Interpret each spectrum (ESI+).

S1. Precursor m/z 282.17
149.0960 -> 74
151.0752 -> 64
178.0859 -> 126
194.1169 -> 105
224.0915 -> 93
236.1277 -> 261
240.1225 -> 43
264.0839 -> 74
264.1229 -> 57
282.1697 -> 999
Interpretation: Low-mass fragments fit 149.0960 C10H13O+. It comes off at 1.0 min.

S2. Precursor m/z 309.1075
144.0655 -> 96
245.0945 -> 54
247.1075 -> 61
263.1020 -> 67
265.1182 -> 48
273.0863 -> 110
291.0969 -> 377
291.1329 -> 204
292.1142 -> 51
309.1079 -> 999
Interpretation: Low-mass fragments fit 144.0655 C6H10NO3+. It comes off at 1.0 min.

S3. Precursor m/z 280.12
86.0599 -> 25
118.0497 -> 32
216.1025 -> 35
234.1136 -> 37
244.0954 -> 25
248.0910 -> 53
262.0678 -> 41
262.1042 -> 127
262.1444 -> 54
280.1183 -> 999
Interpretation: Low-mass fragments fit 118.0497 C4H8NO3+, 86.0599 C4H8NO+. It comes off at 1.0 min.

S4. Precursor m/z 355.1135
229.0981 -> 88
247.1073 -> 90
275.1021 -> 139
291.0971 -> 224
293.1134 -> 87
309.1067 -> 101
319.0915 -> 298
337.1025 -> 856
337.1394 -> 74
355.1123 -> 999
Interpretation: No confident match or formula. It comes off at 0.9 min.

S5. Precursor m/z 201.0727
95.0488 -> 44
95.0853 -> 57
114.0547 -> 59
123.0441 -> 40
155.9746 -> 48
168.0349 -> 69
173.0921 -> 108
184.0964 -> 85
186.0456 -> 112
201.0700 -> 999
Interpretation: No confident match or formula. It comes off at 0.9 min.

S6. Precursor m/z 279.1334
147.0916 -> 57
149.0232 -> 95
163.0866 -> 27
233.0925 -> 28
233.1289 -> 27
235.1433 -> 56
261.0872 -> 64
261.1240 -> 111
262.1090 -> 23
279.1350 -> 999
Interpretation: Low-mass fragments fit 147.0916 C9H11N2+. It comes off at 1.0 min.

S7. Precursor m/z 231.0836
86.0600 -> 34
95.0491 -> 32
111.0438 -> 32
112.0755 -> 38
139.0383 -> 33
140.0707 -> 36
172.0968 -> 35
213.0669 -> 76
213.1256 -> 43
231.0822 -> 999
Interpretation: Low-mass fragments fit 140.0707 C7H10NO2+, 112.0755 C6H10NO+, 95.0491 C6H7O+, 86.0600 C4H8NO+. It comes off at 1.0 min.

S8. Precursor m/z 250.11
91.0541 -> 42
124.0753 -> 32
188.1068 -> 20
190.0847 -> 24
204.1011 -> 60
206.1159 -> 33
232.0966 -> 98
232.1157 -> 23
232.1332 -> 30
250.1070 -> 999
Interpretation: Probably not a sample metabolite as such: calcium adduct ion, CaC10H18N4O+. It comes off at 1.0 min.
